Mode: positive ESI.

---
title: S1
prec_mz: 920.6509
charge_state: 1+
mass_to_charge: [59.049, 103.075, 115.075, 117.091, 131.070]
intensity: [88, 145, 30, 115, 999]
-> Best ion formula, uncertain: C45H94NO17+. RT 19.1 min.
Assigned peaks: 59.049 C3H7O+ | 103.075 C5H11O2+ | 117.091 C6H13O2+ | 131.070 C6H11O3+
Ranked candidates for C45H90O17 [M+NH4]+: CC(O)COC(C)COC(C)COC(C)COC(C)COC(C)COC(C)COC(C)COC(C)COC(C)COC(C)COC(C)COC(C)COC(C)COC(C)C(=O)O (in silico) (0.12) | CC(O)COC(C)COC(C)COC(C)COC(C)COC(C)COC(C)COC(C)COC(C)COC(C)COC(C)COC(C)COC(C)COC(C)COCCC(=O)O (0.05) | something else (0.83)

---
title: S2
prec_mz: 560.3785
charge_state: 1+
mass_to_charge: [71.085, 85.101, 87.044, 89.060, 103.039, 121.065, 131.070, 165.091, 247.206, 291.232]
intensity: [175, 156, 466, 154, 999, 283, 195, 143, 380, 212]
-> [M+NH4]+ of C29H50O9; a weak lead is CCCCCCCCCc1ccc(OCCOCCOCCOCCOCCOCCOCC(=O)O)cc1 or something close to it. RT 19.4 min.
Assigned peaks: 71.085 C5H11+ | 85.101 C6H13+ | 87.044 C4H7O2+ | 89.060 C4H9O2+ | 103.039 C4H7O3+ | 121.065 C8H9O+ | 131.070 C6H11O3+ | 165.091 C10H13O2+ | 247.206 C17H27O+ | 291.232 C19H31O2+
Ranked candidates for C29H50O9 [M+NH4]+: CCCCCCCCCc1ccc(OCCOCCOCCOCCOCCOCCOCC(=O)O)cc1 (0.36) | CCC(C)CCC(CC)c1ccc(OCCOCCOCCOCCOCCOCCOCC(=O)O)cc1 (0.08) | something else (0.56)

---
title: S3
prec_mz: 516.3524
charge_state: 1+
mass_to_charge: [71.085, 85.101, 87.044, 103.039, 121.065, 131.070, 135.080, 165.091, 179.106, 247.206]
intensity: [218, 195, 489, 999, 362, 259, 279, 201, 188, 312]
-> [M+NH4]+ of C27H46O8; a weak lead is CCCCCCCCCc1ccc(OCCOCCOCCOCCOCCOCC(=O)O)cc1 or something close to it. RT 19.4 min.
Assigned peaks: 71.085 C5H11+ | 85.101 C6H13+ | 87.044 C4H7O2+ | 103.039 C4H7O3+ | 121.065 C8H9O+ | 131.070 C6H11O3+ | 135.080 C9H11O+ | 165.091 C10H13O2+ | 179.106 C11H15O2+ | 247.206 C17H27O+
Ranked candidates for C27H46O8 [M+NH4]+: CCCCCCCCCc1ccc(OCCOCCOCCOCCOCCOCC(=O)O)cc1 (0.42) | CCC(C)CCC(CC)c1ccc(OCCOCCOCCOCCOCCOCC(=O)O)cc1 (0.08) | something else (0.50)

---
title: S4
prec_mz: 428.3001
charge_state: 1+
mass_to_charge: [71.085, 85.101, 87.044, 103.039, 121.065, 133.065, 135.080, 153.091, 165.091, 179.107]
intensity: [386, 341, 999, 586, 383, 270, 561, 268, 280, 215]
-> [M+NH4]+ of C23H38O6; a weak lead is 2-[2-[2-[2-(4-nonylphenoxy)ethoxy]ethoxy]ethoxy]acetic acid, CCCCCCCCCc1ccc(OCCOCCOCCOCC(=O)O)cc1 or something close to it. RT 19.4 min.
Assigned peaks: 71.085 C5H11+ | 85.101 C6H13+ | 87.044 C4H7O2+ | 103.039 C4H7O3+ | 121.065 C8H9O+ | 133.065 C9H9O+ | 135.080 C9H11O+ | 153.091 C9H13O2+ | 165.091 C10H13O2+ | 179.107 C11H15O2+
Ranked candidates for C23H38O6 [M+NH4]+: 2-[2-[2-[2-(4-nonylphenoxy)ethoxy]ethoxy]ethoxy]acetic acid, CCCCCCCCCc1ccc(OCCOCCOCCOCC(=O)O)cc1 (0.11) | CCC(C)CCC(CC)c1ccc(OCCOCCOCCOCC(=O)O)cc1 (0.08) | something else (0.81)

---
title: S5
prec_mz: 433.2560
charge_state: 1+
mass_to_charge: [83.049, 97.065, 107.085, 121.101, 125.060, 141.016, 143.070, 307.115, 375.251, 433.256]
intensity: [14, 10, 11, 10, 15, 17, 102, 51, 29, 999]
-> Best ion formula, uncertain: C23H38NaO6+. This ion alone may not settle the call. RT 19.6 min.
Assigned peaks: 83.049 C5H7O+ | 97.065 C6H9O+ | 107.085 C8H11+ | 121.101 C9H13+ | 125.060 C7H9O2+ | 141.016 C4H6NaO4+ | 143.070 C7H11O3+ | 307.115 C14H20NaO6+ | 433.256 C23H38NaO6+ precursor

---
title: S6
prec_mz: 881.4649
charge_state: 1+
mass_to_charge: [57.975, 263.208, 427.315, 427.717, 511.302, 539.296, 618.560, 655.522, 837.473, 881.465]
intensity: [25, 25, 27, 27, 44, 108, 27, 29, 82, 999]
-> Composition C47H70NaO14+; not identified further. This scan alone may not settle the call. RT 19.6 min.

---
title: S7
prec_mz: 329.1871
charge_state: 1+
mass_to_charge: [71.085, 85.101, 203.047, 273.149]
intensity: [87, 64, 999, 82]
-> Fragments with one fitting formula: 85.101 C6H13+, 71.085 C5H11+. Tentative formulas, best first: C17H30O4P+ 0.24. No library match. RT 19.7 min.

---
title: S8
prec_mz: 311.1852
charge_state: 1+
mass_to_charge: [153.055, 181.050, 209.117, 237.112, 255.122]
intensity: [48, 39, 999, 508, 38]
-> Likely formula C17H26O5 ([M+H]+, ion C17H27O5+). RT 19.7 min.
Assigned peaks: 153.055 C8H9O3+ | 209.117 C12H17O3+ | 237.112 C13H17O4+ (C4H10O lost)

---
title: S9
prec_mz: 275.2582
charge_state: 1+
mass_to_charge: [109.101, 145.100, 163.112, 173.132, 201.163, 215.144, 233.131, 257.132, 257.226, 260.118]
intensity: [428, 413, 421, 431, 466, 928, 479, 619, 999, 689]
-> Composition C16H35O3+; not identified further. This scan alone may not settle the call. RT 19.9 min.

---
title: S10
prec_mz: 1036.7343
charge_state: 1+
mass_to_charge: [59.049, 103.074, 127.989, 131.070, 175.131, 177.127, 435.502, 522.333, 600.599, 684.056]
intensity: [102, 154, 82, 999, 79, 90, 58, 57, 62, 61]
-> Fragments with one fitting formula: 131.070 C6H11O3+, 59.049 C3H7O+. No formula scored well. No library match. RT 19.9 min.

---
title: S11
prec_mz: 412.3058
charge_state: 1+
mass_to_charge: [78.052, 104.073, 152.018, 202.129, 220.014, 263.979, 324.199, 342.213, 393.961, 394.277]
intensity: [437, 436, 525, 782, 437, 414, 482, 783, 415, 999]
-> Composition C23H42NO5+; not identified further. This scan alone may not settle the call. RT 19.9 min.

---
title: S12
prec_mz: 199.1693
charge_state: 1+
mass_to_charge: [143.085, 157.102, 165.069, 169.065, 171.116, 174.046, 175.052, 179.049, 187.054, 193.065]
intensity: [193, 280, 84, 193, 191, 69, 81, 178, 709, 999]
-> Best ion formula, uncertain: C12H23O2+. The call may need more than this one scan. RT 19.9 min.

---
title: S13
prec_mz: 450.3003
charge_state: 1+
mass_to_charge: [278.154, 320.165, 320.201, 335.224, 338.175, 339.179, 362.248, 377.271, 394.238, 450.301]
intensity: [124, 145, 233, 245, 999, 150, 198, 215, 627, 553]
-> Likely formula C29H39NO3 ([M+H]+, ion C29H40NO3+). RT 20.1 min.
Assigned peaks: 278.154 C19H20NO+ | 320.165 C21H22NO2+ | 320.201 C22H26NO+ | 335.224 C23H29NO+• | 338.175 C21H24NO3+ | 362.248 C25H32NO+ (C4H8O2 lost) | 377.271 C26H35NO+• | 394.238 C25H32NO3+ (C4H8 lost) | 450.301 C29H40NO3+ precursor

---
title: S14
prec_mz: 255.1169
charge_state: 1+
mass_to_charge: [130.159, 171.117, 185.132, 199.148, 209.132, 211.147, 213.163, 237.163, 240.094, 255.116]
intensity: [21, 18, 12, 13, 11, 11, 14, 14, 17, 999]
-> No formula scored well. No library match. RT 20.1 min.

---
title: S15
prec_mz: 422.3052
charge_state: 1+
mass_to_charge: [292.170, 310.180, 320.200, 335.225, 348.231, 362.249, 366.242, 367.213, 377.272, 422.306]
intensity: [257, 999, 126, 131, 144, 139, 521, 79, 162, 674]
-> Best ion formula, uncertain: C28H40NO2+. RT 20.2 min.
Assigned peaks: 292.170 C20H22NO+ | 310.180 C20H24NO2+ | 320.200 C22H26NO+ | 348.231 C24H30NO+ (C4H10O lost) | 366.242 C24H32NO2+ (C4H8 lost) | 377.272 C26H35NO+• | 422.306 C28H40NO2+ precursor

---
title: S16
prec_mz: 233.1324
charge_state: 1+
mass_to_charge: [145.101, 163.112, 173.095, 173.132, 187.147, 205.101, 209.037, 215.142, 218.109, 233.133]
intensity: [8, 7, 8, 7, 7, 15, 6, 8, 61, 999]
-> Best ion formula, uncertain: C18H17+. RT 20.2 min.
Assigned peaks: 145.101 C11H13+ (C7H4 lost) | 205.101 C16H13+ (C2H4 lost) | 218.109 C17H14+• | 233.133 C18H17+ precursor

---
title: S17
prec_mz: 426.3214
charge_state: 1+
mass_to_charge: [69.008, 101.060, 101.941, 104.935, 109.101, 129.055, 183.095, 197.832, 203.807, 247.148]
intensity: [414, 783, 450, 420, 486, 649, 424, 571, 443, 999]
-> Best ion formula, uncertain: C24H44NO5+. Much of the strong signal is not assigned to this ion. RT 20.5 min.

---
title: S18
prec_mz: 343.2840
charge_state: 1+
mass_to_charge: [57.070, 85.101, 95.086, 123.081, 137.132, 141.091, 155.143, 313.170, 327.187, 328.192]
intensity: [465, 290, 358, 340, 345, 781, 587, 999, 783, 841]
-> Composition C20H39O4+; not identified further. This scan alone may not settle the call. RT 20.5 min.

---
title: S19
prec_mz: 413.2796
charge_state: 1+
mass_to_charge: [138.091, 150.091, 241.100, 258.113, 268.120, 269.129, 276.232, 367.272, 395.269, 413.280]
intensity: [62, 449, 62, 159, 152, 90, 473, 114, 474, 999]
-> Likely formula C25H36N2O3 ([M+H]+, ion C25H37N2O3+). RT 20.5 min.
Assigned peaks: 138.091 C8H12NO+ | 150.091 C9H12NO+ | 258.113 C15H16NO3+ | 268.120 C16H16N2O2+• | 276.232 C18H30NO+ | 395.269 C25H35N2O2+ (H2O lost) | 413.280 C25H37N2O3+ precursor

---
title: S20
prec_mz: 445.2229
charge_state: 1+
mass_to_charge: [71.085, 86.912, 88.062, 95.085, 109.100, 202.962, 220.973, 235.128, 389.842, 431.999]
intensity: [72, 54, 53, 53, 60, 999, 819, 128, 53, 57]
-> Fragments with one fitting formula: 95.085 C7H11+, 71.085 C5H11+. No formula scored well. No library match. RT 20.6 min.

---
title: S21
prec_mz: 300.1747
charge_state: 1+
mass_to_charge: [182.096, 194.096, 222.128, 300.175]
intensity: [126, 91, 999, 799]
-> Likely formula C22H21N ([M+H]+, ion C22H22N+). RT 20.7 min.
Assigned peaks: 182.096 C13H12N+ | 194.096 C14H12N+ | 222.128 C16H16N+ (C6H6 lost) | 300.175 C22H22N+ precursor

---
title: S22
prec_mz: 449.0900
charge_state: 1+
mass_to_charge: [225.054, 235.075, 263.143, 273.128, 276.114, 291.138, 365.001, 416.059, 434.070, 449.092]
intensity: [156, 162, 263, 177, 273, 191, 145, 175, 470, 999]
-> No formula scored well. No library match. RT 20.8 min.

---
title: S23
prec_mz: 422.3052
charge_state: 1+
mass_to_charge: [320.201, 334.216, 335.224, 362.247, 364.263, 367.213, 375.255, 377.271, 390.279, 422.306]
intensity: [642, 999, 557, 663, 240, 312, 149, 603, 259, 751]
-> Best ion formula, uncertain: C28H40NO2+. RT 21.3 min.
Assigned peaks: 320.201 C22H26NO+ | 334.216 C23H28NO+ (C5H12O lost) | 335.224 C23H29NO+• | 362.247 C25H32NO+ (C3H8O lost) | 364.263 C25H34NO+ (C3H6O lost) | 375.255 C26H33NO+• | 377.271 C26H35NO+• | 390.279 C27H36NO+ (CH4O lost) | 422.306 C28H40NO2+ precursor

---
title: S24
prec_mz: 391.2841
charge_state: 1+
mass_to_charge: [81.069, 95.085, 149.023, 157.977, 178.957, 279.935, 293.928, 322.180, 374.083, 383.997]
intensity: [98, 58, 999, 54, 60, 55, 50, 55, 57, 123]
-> Likely formula C24H38O4 ([M+H]+, ion C24H39O4+). RT 21.4 min.
Assigned peaks: 81.069 C6H9+ | 95.085 C7H11+ | 149.023 C8H5O3+
Ranked candidates for C24H38O4 [M+H]+: Dioctyl Phthalate, CCCCCCCCOC(=O)c1ccccc1C(=O)OCCCCCCCC (0.06) | Diisooctyl phthalate, CC(C)CCCCCOC(=O)c1ccccc1C(=O)OCCCCCC(C)C (0.05) | Di-n-2-propylpentylphthalate, CCCC(CCC)COC(=O)c1ccccc1C(=O)OCC(CCC)CCC (0.05) | something else (0.84)

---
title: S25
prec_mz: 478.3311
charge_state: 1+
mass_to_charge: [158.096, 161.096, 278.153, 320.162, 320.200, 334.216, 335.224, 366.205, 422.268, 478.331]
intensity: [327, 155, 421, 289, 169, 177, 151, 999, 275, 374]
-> Best ion formula, uncertain: C31H44NO3+. RT 21.5 min.
Assigned peaks: 158.096 C11H12N+ | 161.096 C11H13O+ | 278.153 C19H20NO+ | 320.200 C22H26NO+ | 334.216 C23H28NO+ | 335.224 C23H29NO+• | 366.205 C23H28NO3+ | 422.268 C27H36NO3+ (C4H8 lost) | 478.331 C31H44NO3+ precursor

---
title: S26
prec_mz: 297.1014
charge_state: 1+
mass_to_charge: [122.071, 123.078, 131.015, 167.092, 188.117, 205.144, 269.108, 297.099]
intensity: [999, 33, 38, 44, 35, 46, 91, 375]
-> Best ion formula, uncertain: C12H17N4O3S+. RT 22.6 min.
Assigned peaks: 122.071 C6H8N3+ | 167.092 C7H11N4O+ | 205.144 C11H17N4+ (CO3S lost) | 297.099 C12H17N4O3S+ precursor

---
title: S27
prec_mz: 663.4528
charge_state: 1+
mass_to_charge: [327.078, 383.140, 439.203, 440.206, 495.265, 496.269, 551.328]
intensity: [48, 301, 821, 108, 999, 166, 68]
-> [M+H]+ of C42H63O4P, probably Tris(2,4-di-tert-butylphenyl)phosphate, CC(C)(C)c1ccc(OP(=O)(Oc2ccc(C(C)(C)C)cc2C(C)(C)C)Oc2ccc(C(C)(C)C)cc2C(C)(C)C)c(C(C)(C)C)c1. Class: Organic phosphoric acids and derivatives. RT 22.9 min.
Assigned peaks: 327.078 C18H16O4P+ | 383.140 C22H24O4P+ | 439.203 C26H32O4P+ | 495.265 C30H40O4P+ | 551.328 C34H48O4P+
Ranked candidates for C42H63O4P [M+H]+: Tris(2,4-di-tert-butylphenyl)phosphate, CC(C)(C)c1ccc(OP(=O)(Oc2ccc(C(C)(C)C)cc2C(C)(C)C)Oc2ccc(C(C)(C)C)cc2C(C)(C)C)c(C(C)(C)C)c1 (0.81) | something else (0.19)

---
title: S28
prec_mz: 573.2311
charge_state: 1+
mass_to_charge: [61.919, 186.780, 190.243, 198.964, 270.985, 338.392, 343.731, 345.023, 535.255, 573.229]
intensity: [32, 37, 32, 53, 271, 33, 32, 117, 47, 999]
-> Best ion formula, uncertain: C28H38NaO11+. This scan alone may not settle the call. RT 23.2 min.
Assigned peaks: 345.023 C14H10NaO9+ | 573.229 C28H38NaO11+ precursor

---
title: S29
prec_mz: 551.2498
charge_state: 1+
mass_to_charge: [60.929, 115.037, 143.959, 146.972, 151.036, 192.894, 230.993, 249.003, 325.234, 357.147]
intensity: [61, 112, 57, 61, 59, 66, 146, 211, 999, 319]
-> Probably SQMG 14:0, C23H44O11S, as [M+Na]+. RT 24.8 min.
Assigned peaks: 115.037 C3H8NaO3+ | 146.972 C2H4NaO4S+ | 151.036 C6H8NaO3+ | 325.234 C17H34NaO4+

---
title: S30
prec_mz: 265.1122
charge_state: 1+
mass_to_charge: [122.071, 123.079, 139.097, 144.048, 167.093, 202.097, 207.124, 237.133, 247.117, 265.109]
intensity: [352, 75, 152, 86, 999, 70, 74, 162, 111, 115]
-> [M]+ of C12H17N4OS; a weak lead is Thiamine, Cc1ncc(C[n+]2csc(CCO)c2C)c(N)n1 or something close to it. Class: Diazines. RT 25.2 min.
Assigned peaks: 122.071 C6H8N3+ | 139.097 C6H11N4+ | 144.048 C6H10NOS+ | 167.093 C7H11N4O+ (C5H6S lost) | 202.097 C11H12N3O+ (CH5NS lost) | 207.124 C10H15N4O+ (C2H2S lost) | 265.109 C12H17N4OS+ precursor
Ranked candidates for C12H17N4OS [M]+: Thiamine, Cc1ncc(C[n+]2csc(CCO)c2C)c(N)n1 (0.32) | Cc1nc(N)cc(C[n+]2csc(CCO)c2C)n1 (0.07) | something else (0.61)

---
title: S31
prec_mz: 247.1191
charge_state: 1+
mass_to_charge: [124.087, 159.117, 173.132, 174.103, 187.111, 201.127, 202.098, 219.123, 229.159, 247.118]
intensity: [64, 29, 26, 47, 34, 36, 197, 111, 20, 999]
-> Precursor loses CO to 219.123, CH3NO to 202.098. Fragments with one fitting formula: 174.103 C10H12N3+, 173.132 C13H17+, 124.087 C6H10N3+. Tentative formulas, best first: C12H15N4O2+ 0.31. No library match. RT 25.3 min.

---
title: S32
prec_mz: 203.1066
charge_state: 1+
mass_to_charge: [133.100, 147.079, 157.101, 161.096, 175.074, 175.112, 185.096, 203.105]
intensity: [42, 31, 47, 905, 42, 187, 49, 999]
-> Precursor loses CO to 175.112, C2H2O to 161.096. Tentative formulas, best first: C13H15O2+ 0.94. Under C13H15O2+: main product ions: 185.096 C13H13O+, 175.112 C12H15O+, 161.096 C11H13O+, 157.101 C12H13+. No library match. RT 25.5 min.

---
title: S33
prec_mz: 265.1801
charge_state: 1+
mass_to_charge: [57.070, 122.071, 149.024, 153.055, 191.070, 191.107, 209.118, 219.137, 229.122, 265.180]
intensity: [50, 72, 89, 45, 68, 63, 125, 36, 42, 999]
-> Best ion formula, uncertain: C16H25O3+. RT 26.8 min.

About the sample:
Source given for the study: environmental samples
Acquired on: Q Exactive
Preparation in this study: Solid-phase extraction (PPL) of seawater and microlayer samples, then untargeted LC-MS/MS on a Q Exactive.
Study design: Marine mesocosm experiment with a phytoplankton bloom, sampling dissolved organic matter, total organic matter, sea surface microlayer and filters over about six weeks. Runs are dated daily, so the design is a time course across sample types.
Extract: solid-phase extraction (PPL)
Setting: seaspray mesocosm
Material: dissolved organic matter
Study: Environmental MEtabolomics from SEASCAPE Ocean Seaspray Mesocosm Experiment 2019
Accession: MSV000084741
